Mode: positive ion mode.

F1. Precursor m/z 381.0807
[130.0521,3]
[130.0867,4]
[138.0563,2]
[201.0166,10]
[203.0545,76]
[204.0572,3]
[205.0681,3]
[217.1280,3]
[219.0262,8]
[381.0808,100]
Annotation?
Mass differences fit C6H10O5 to 219.0262, C6H12O6 to 201.0166. Retention time: 0.3 min.

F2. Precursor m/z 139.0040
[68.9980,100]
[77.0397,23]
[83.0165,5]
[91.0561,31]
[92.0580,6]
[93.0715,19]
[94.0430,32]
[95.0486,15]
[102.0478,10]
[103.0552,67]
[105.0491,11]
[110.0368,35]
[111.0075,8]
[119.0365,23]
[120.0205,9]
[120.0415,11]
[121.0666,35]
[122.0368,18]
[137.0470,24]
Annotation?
Unknown. Retention time: 0.4 min.

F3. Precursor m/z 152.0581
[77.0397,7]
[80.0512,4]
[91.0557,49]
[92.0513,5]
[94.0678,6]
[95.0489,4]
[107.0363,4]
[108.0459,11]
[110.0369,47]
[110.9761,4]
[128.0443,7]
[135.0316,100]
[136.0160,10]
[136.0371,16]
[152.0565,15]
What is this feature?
Composition C5H6N5O+; not identified further. A better scan would help confirm this. Retention time: 0.4 min.
Peak assignments: 107.0363 = C4H3N4+ (CH3NO lost); 110.0369 = C4H4N3O+ (CH2N2 lost); 135.0316 = C5H3N4O+ (NH3 lost); 152.0565 = C5H6N5O+ precursor

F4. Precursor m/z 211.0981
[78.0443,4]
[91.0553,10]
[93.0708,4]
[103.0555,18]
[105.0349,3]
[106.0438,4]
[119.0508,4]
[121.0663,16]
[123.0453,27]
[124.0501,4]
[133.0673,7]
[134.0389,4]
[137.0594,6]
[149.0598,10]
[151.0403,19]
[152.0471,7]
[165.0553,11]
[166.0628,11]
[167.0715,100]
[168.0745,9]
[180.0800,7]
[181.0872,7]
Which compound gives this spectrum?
Ion C11H15O4+, likely [M+H]+ of C11H14O4; structure open. Retention time: 0.5 min.
Ranked candidates for C11H14O4 [M+H]+: 3-(4-hydroxy-3,5-dimethoxyphenyl)propanal, COc1cc(CCC=O)cc(OC)c1O 0.15; something else 0.85
Peak assignments: 91.0553 = C7H7+ (C4H8O4 lost); 103.0555 = C8H7+ (C3H8O4 lost); 121.0663 = C8H9O+ (C3H6O3 lost); 123.0453 = C7H7O2+ (C4H8O2 lost); 133.0673 = C9H9O+ (C2H6O3 lost); 151.0403 = C8H7O3+ (C3H8O lost); 165.0553 = C9H9O3+ (C2H6O lost); 167.0715 = C9H11O3+ (C2H4O lost); 181.0872 = C10H13O3+ (CH2O lost)

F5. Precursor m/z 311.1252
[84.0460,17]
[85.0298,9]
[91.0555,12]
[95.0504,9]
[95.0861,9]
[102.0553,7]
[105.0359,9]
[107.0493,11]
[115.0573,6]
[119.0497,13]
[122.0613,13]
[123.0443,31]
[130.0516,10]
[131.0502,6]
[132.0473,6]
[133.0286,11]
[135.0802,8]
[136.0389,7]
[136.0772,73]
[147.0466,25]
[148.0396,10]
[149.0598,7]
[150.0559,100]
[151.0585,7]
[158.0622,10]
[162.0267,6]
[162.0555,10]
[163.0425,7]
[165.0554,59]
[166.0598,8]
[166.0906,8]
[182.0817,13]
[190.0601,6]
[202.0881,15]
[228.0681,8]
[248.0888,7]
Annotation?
[M+H]+ of C14H18N2O6; probably Glutamyltyrosine, NC(CCC(=O)NC(Cc1ccc(O)cc1)C(=O)O)C(=O)O or a near isomer. Class: Carboxylic acids and derivatives. Retention time: 0.6 min.
Ranked candidates for C14H18N2O6 [M+H]+: NC(=O)CCC(NC(Cc1ccc(O)cc1)C(=O)O)C(=O)O 0.29; Glutamyltyrosine, NC(CCC(=O)NC(Cc1ccc(O)cc1)C(=O)O)C(=O)O 0.28; something else 0.43
Peak assignments: 84.0460 = C4H6NO+; 85.0298 = C4H5O2+; 91.0555 = C7H7+; 95.0504 = C6H7O+; 95.0861 = C7H11+; 102.0553 = C4H8NO2+; 105.0359 = C7H5O+; 107.0493 = C7H7O+; 119.0497 = C8H7O+ (C6H12N2O5 lost); 122.0613 = C7H8NO+ (C7H11NO5 lost); 123.0443 = C7H7O2+ (C7H12N2O4 lost); 130.0516 = C5H8NO3+ (C9H11NO3 lost); 131.0502 = C9H7O+ (C5H12N2O5 lost); 133.0286 = C8H5O2+ (C6H14N2O4 lost); 136.0772 = C8H10NO+ (C6H9NO5 lost); 147.0466 = C9H7O2+ (C5H12N2O4 lost); 148.0396 = C8H6NO2+ (C6H13NO4 lost); 149.0598 = C9H9O2+ (C5H10N2O4 lost); 150.0559 = C8H8NO2+ (C6H11NO4 lost); 158.0622 = C10H8NO+ (C4H11NO5 lost); 162.0555 = C9H8NO2+ (C5H11NO4 lost); 165.0554 = C9H9O3+ (C5H10N2O3 lost); 182.0817 = C9H12NO3+ (C5H7NO3 lost); 202.0881 = C12H12NO2+ (C2H7NO4 lost); 228.0681 = C13H10NO3+ (CH9NO3 lost)

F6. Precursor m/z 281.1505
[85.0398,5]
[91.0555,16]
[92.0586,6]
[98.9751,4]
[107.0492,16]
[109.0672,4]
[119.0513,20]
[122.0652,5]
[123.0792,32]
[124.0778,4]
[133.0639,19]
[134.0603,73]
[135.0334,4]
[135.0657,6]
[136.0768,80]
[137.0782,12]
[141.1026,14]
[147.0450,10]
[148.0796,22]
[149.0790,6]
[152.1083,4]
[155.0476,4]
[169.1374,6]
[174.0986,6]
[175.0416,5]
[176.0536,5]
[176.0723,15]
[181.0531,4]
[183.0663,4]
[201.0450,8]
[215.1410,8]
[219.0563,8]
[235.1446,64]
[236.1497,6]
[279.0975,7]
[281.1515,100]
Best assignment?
Ion C14H21N2O4+, likely [M+H]+ of C14H20N2O4; structure open. Class: Carboxylic acids and derivatives. Retention time: 0.7 min.
Ranked candidates for C14H20N2O4 [M+H]+: CCCNCC(=O)NC(Cc1ccc(O)cc1)C(=O)O 0.11; CC(C)NCC(=O)NC(Cc1ccc(O)cc1)C(=O)O 0.08; 2-(5-aminopentanoylamino)-3-(4-hydroxyphenyl)propanoic acid, NCCCCC(=O)NC(Cc1ccc(O)cc1)C(=O)O 0.07; something else 0.74
Peak assignments: 85.0398 = C3H5N2O+ (C11H16O3 lost); 91.0555 = C7H7+ (C7H14N2O4 lost); 107.0492 = C7H7O+ (C7H14N2O3 lost); 109.0672 = C7H9O+ (C7H12N2O3 lost); 119.0513 = C8H7O+ (C6H14N2O3 lost); 124.0778 = C7H10NO+ (C7H11NO3 lost); 134.0603 = C8H8NO+ (C6H13NO3 lost); 136.0768 = C8H10NO+ (C6H11NO3 lost); 141.1026 = C7H13N2O+ (C7H8O3 lost); 147.0450 = C9H7O2+ (C5H14N2O2 lost); 152.1083 = C9H14NO+ (C5H7NO3 lost); 155.0476 = C6H7N2O3+ (C8H14O lost); 176.0723 = C10H10NO2+ (C4H11NO2 lost); 183.0663 = C9H11O4+ (C5H10N2 lost); 215.1410 = C10H19N2O3+ (C4H2O lost); 235.1446 = C13H19N2O2+ (CH2O2 lost); 281.1515 = C14H21N2O4+ precursor

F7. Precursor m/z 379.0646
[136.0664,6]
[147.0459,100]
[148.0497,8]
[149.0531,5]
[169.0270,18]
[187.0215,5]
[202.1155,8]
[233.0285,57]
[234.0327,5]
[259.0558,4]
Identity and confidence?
Tentatively Coumaroyl + C6H9O8, O=C(C=Cc1ccc(O)cc1)OC(C(=O)O)C(O)C(O)C(O)C(=O)O (C15H16O10, [M+Na]+). Retention time: 0.9 min.
Ranked candidates for C15H16O10 [M+Na]+: Coumaroyl + C6H9O8, O=C(C=Cc1ccc(O)cc1)OC(C(=O)O)C(O)C(O)C(O)C(=O)O 0.65; something else 0.35
Peak assignments: 147.0459 = C9H7O2+; 169.0270 = C9H6NaO2+; 233.0285 = C6H10NaO8+ (C9H6O2 lost)

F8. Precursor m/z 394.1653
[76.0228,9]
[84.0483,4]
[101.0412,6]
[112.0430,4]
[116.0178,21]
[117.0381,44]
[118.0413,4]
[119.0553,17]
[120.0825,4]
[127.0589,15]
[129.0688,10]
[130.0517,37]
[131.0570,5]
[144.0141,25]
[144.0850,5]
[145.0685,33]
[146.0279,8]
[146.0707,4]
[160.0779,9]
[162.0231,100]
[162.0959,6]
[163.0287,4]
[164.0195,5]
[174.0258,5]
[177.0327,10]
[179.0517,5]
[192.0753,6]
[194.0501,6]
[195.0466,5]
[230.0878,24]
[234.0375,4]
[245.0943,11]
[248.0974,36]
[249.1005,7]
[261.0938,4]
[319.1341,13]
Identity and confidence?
[M+H]+ of C15H27N3O7S; a weak lead is NC(CCC(=O)NC(CSCCCCCO)C(=O)NCC(=O)O)C(=O)O or something close to it. Class: Carboxylic acids and derivatives. Retention time: 1.2 min.
Ranked candidates for C15H27N3O7S [M+H]+: NC(CCC(=O)NC(CSCCCCCO)C(=O)NCC(=O)O)C(=O)O 0.28; CCCC(O)CSCC(NC(=O)CCC(N)C(=O)O)C(=O)NCC(=O)O 0.14; CC(C)(CCO)SCC(NC(=O)CCC(N)C(=O)O)C(=O)NCC(=O)O 0.04; something else 0.54
Peak assignments: 76.0228 = C2H6NS+; 116.0178 = C4H6NOS+; 117.0381 = C5H9OS+; 120.0825 = C8H10N+; 127.0589 = C7H11S+; 130.0517 = C5H8NO3+; 144.0850 = C7H14NS+; 146.0279 = C5H8NO2S+; 160.0779 = C10H10NO+; 162.0231 = C5H8NO3S+; 162.0959 = C7H16NOS+; 177.0327 = C8H5N2O3+; 194.0501 = C6H12NO4S+; 230.0878 = C10H16NO3S+ (C5H12N2O4 lost); 234.0375 = C6H8N3O7+ (C9H20S lost); 245.0943 = C13H13N2O3+ (C2H15NO4S lost); 248.0974 = C10H18NO4S+ (C5H10N2O3 lost); 261.0938 = C10H17N2O4S+ (C5H11NO3 lost); 319.1341 = C13H23N2O5S+ (C2H5NO2 lost)

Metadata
Species: Zea mays
MS platform: maXis
Preparation in this study: Foodomics extraction protocol for silage samples; LC-MS on a maXis QTOF instrument.
Treatment: before ensiling
Material: corn silage
Project: Corn silage samples 2017-2018
Tags: silage, fermented
